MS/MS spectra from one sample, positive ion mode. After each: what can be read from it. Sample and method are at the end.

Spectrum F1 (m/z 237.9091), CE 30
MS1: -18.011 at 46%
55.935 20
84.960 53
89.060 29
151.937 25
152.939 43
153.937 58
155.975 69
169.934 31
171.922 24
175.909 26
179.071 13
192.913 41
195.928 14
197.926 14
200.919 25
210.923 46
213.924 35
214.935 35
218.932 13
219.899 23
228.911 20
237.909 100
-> Likely inorganic or metal-containing ion. Confidence 0.65. tR 41 s.

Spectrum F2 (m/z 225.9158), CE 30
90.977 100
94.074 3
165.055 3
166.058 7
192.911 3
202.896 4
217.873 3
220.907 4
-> Likely inorganic or metal-containing ion. Confidence 0.65. The spectrum may be mixed. tR 45 s.

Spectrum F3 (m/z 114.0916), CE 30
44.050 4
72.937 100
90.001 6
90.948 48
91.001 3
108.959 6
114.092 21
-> Ion formula probably C6H12NO+. Some main peaks are unassigned, so the spectrum may be mixed. The spectrum may be mixed. tR 49 s.

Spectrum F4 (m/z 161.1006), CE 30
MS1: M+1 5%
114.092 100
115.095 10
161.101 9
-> Ion C7H14NO3+, likely [M+H]+ of C7H13NO3; structure open. Likely class: Carboxylic acids and derivatives. The selected precursor is its M+1 isotope peak. Confidence 0.92. tR 49 s.

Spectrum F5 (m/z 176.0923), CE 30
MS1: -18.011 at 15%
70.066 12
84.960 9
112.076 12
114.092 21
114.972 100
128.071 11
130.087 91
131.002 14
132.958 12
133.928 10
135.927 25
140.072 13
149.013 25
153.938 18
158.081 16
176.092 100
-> Ion C7H14NO4+, likely [M+H]+ of C7H13NO4; structure open. tR 49 s.

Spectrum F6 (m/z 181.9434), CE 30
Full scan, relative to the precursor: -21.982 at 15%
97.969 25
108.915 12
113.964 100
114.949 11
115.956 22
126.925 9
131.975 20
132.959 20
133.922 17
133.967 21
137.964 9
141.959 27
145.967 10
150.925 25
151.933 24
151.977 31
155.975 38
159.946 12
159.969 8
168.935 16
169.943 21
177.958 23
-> Likely inorganic or metal-containing ion. Confidence 0.65. tR 51 s.

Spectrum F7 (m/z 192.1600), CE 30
55.935 4
58.065 2
59.049 8 C3H7O+ (C6H15NO2 lost)
81.070 3
90.948 6
98.097 27 C6H12N+ (C3H10O3 lost)
114.091 3
115.956 19
116.107 15 C6H14NO+ (C3H8O2 lost)
132.958 8
133.966 21
145.966 7
151.977 29
156.139 27 C9H18NO+ (2 H2O lost)
160.954 10
161.962 7
163.977 3
168.940 5
174.149 100 C9H20NO2+ (H2O lost)
175.152 8
179.972 2
192.160 77 C9H22NO3+ precursor
-> [M+H]+ of C9H21NO3, probably Triisopropanolamine, CC(O)CN(CC(C)O)CC(C)O. Confidence 0.72. The spectrum may be mixed. tR 51 s.
Chance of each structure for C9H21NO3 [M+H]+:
  Triisopropanolamine, CC(O)CN(CC(C)O)CC(C)O: 0.72
  1-[2-hydroxypropan-2-yl(1-hydroxypropyl)amino]propan-1-ol, CCC(O)N(C(O)CC)C(C)(C)O: 0.05
  other: 0.23

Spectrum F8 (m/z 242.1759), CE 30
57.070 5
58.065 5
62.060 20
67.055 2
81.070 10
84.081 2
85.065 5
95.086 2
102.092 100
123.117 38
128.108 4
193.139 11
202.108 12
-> Likely multiply charged ion. This ion alone may not settle the call. Confidence 0.90. tR 53 s.

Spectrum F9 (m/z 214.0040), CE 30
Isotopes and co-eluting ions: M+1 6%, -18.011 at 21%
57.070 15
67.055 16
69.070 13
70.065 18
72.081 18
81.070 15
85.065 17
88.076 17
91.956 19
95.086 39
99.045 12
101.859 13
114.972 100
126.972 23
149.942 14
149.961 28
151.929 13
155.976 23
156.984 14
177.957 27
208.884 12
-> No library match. Formula: undetermined. tR 54 s.

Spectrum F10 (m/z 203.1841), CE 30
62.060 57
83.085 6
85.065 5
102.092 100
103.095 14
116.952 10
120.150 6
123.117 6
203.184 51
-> [M+H]+ of C11H23NO2, probably 4-Hydroxy-1-(2-hydroxyethyl)-2,2,6,6-tetramethylpiperidine, CC1(C)CC(O)CC(C)(C)N1CCO. The selected precursor is its M+1 isotope peak. Confidence 0.73. tR 58 s.

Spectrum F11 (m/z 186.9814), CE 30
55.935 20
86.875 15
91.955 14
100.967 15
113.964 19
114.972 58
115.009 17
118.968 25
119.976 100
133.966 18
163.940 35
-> Likely inorganic or metal-containing ion. Confidence 0.65. The spectrum may be mixed. tR 59 s.

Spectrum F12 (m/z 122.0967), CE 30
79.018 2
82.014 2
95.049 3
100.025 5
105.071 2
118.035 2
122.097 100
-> Composition C8H12N+; not identified further. tR 69 s.

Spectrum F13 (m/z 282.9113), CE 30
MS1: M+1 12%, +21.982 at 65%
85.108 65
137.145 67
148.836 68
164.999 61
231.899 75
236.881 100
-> Likely inorganic or metal-containing ion. This scan alone may not settle the call. Confidence 0.78. tR 81 s.

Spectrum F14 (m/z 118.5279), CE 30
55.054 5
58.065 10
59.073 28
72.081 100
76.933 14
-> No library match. Formula: undetermined. The spectrum may be mixed. tR 104 s.

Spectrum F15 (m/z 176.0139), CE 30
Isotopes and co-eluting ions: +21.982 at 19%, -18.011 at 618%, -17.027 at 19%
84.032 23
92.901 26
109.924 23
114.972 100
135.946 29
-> Likely inorganic or metal-containing ion. Confidence 0.65. tR 112 s.

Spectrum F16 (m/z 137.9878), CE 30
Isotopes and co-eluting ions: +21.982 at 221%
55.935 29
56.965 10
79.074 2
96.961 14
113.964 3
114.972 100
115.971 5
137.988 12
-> Likely inorganic or metal-containing ion. Confidence 0.80. tR 133 s.

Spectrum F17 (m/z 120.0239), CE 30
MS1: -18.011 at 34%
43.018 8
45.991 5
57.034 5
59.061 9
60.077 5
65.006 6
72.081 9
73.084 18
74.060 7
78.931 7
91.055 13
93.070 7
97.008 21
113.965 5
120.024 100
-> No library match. Formula: undetermined. Small ions: 57.034 C3H5O+, 43.018 C2H3O+. tR 154 s.

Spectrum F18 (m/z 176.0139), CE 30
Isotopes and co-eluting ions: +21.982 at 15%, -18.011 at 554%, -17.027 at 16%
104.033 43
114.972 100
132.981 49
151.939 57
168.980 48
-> Likely inorganic or metal-containing ion. Confidence 0.65. tR 155 s.

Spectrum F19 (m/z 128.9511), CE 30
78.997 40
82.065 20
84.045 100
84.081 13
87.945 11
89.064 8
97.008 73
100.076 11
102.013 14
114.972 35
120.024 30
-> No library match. Formula: undetermined. tR 160 s.

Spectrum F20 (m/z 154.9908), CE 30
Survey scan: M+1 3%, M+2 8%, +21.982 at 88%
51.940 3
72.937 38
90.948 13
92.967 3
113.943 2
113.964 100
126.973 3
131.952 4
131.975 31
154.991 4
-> Likely inorganic or metal-containing ion. Confidence 0.80. tR 169 s.

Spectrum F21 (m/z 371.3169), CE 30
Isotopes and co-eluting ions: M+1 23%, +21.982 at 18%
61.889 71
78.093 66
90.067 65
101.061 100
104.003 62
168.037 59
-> Ion formula probably C22H43O4+. Some main peaks are unassigned, so the spectrum may be mixed. tR 172 s.

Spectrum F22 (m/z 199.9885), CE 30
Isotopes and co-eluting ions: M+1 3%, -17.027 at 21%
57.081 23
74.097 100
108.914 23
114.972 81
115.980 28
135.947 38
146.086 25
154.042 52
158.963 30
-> Likely metal adduct ion. Confidence 0.54. tR 172 s.

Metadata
Source: Acinetobacter johnsonii
MS platform: Thermo Orbitrap Exploris 120
Run details: treatment: psychrophilic isolate inoculated, 6.5 C for 10 days; method: positive ion mode; group: psychrophile; material: sterilized milk culture; strain: isolate F22; chromatography: Reversed phase; ACQUITY UPLC HSS T3 (150 x 2.1mm,1.8um)
Dataset: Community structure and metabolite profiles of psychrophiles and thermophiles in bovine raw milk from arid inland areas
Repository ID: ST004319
